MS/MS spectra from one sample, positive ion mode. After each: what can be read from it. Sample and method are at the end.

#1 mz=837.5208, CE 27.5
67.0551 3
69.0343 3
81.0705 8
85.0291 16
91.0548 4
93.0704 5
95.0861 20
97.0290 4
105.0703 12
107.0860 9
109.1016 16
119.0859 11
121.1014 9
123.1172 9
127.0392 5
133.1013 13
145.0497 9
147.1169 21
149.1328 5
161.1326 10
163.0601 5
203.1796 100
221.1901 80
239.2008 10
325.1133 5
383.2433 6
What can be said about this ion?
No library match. Formula: undetermined. By mass alone: 161.1326 C12H17+, 149.1328 C11H17+, 147.1169 C11H15+, 145.0497 C6H9O4+, 133.1013 C10H13+, 127.0392 C6H7O3+, 123.1172 C9H15+, 121.1014 C9H13+, 119.0859 C9H11+, 109.1016 C8H13+, 107.0860 C8H11+, 105.0703 C8H9+, 95.0861 C7H11+, 81.0705 C6H9+.

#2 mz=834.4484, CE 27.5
67.0551 28 C5H7+
69.0707 7 C5H9+
79.0550 26 C6H7+
81.0341 4 C5H5O+
81.0706 31 C6H9+
83.0499 6 C5H7O+
83.0862 6 C6H11+
91.0548 19 C7H7+
93.0705 33 C7H9+
95.0497 7 C6H7O+
95.0860 10 C7H11+
105.0704 14 C8H9+
107.0860 13 C8H11+
117.0704 5 C9H9+
119.0858 9 C9H11+
121.1014 7 C9H13+
129.0702 6 C10H9+
131.0860 4 C10H11+
133.1014 6 C10H13+
147.1169 12 C11H15+
149.1327 9 C11H17+
159.1171 5 C12H15+
161.1329 4 C12H17+
171.1169 7 C13H15+
207.1382 7 C13H19O2+
269.1750 19 C15H25O4+
281.1746 18 C16H25O4+
475.3056 100 C28H43O6+
What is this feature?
C40H68NO17+; most likely C40H64O17 as [M+NH4]+. No structure assigned.

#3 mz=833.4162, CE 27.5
67.0551 21 C5H7+
79.0550 27 C6H7+
81.0342 35 C5H5O+
81.0706 25 C6H9+
83.0498 10 C5H7O+
83.0862 14 C6H11+
91.0547 21 C7H7+
93.0705 17 C7H9+
95.0498 20 C6H7O+
95.0861 10 C7H11+
97.1018 22 C7H13+
105.0703 16 C8H9+
107.0496 16 C7H7O+
107.0861 15 C8H11+
119.0857 11 C9H11+
121.0652 11 C8H9O+
121.1014 10 C9H13+
125.0964 17 C8H13O+
131.0855 10 C10H11+
193.1227 12 C12H17O2+
267.1592 19 C15H23O4+
367.2276 15 C24H31O3+
385.2379 30 C24H33O4+
441.2646 9 C27H37O5+
459.2743 89 C27H39O6+
477.2850 100 C27H41O7+
491.3027 17 C28H43O7+
509.3115 14 C28H45O8+
What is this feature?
C40H65O18+; most likely C40H64O18 as [M+H]+. No structure assigned.

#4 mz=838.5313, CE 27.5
67.0551 81 C5H7+
69.0706 26 C5H9+
79.0550 65 C6H7+
81.0706 88 C6H9+
91.0549 100 C7H7+
93.0705 76 C7H9+
95.0861 48 C7H11+
105.0704 98 C8H9+
107.0860 54 C8H11+
109.1016 58 C8H13+
117.0703 29 C9H9+
119.0859 59 C9H11+
121.1015 23 C9H13+
131.0858 35 C10H11+
133.1014 91 C10H13+
135.1168 17 C10H15+
145.1015 26 C11H13+
147.1169 32 C11H15+
151.1121 26 C10H15O+
159.1173 19 C12H15+
161.1326 19 C12H17+
241.1954 18 C18H25+
253.1435 64 C14H21O4+
259.2060 47 C18H27O+
333.2428 44 C21H33O3+
365.2326 26 C21H33O5+
529.3533 22 C32H49O6+
623.4313 47
Annotation?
Best ion formula, uncertain: C45H76NO13+.

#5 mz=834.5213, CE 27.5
67.0551 40 C5H7+
69.0708 21 C5H9+
79.0550 41 C6H7+
81.0343 62 C5H5O+
81.0707 42 C6H9+
83.0863 23 C6H11+
91.0549 36 C7H7+
93.0705 31 C7H9+
95.0497 25 C6H7O+
95.0862 19 C7H11+
105.0705 29 C8H9+
107.0860 24 C8H11+
119.0859 22 C9H11+
121.1015 17 C9H13+
131.0859 20 C10H11+
133.1014 20 C10H13+
147.1168 15 C11H15+
149.0961 13 C10H13O+
193.1227 24 C12H17O2+
227.1278 18 C12H19O4+
267.1595 100 C15H23O4+
269.1754 23 C15H25O4+
275.2011 18 C18H27O2+
349.2377 28 C21H33O4+
447.2752 26 C26H39O6+
461.2904 70
541.3533 61
559.3634 24
Identity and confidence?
Best ion formula, uncertain: C42H76NO15+.

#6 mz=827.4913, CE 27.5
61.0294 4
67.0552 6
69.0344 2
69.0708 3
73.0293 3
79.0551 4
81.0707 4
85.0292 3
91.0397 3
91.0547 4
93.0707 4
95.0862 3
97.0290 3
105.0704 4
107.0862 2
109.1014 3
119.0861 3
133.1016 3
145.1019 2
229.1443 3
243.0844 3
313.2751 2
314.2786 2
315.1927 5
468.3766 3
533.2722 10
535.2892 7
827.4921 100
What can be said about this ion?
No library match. Formula: undetermined. By mass alone: 145.1019 C11H13+, 133.1016 C10H13+, 119.0861 C9H11+, 109.1014 C8H13+, 107.0862 C8H11+, 105.0704 C8H9+, 97.0290 C5H5O2+, 95.0862 C7H11+, 91.0547 C7H7+.

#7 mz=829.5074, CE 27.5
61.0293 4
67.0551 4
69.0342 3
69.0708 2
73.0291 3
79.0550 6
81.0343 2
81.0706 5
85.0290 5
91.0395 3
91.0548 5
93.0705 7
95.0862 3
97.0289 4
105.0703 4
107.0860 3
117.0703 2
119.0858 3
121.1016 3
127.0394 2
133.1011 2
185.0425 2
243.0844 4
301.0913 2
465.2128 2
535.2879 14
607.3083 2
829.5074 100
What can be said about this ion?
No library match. Formula: undetermined. By mass alone: 133.1011 C10H13+, 127.0394 C6H7O3+, 121.1016 C9H13+, 119.0858 C9H11+, 117.0703 C9H9+, 107.0860 C8H11+, 105.0703 C8H9+, 97.0289 C5H5O2+, 95.0862 C7H11+, 93.0705 C7H9+, 91.0548 C7H7+, 91.0395 C3H7O3+, 85.0290 C4H5O2+.

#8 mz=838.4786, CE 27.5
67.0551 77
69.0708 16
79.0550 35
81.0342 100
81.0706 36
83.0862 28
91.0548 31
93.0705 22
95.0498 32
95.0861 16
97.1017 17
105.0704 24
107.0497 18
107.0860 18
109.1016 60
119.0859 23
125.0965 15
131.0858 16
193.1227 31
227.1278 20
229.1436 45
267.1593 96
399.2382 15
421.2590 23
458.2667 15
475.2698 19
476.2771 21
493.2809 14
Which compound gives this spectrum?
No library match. Formula: undetermined. By mass alone: 131.0858 C10H11+, 125.0965 C8H13O+, 119.0859 C9H11+, 109.1016 C8H13+, 107.0860 C8H11+, 107.0497 C7H7O+, 105.0704 C8H9+, 97.1017 C7H13+, 95.0861 C7H11+, 95.0498 C6H7O+, 93.0705 C7H9+, 91.0548 C7H7+.

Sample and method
Study organism: Biancaea decapetala
Acquired on: Q Exactive
Title: Reference metabolome of Biancaea decapetala, several tissues, redundant spectra removed
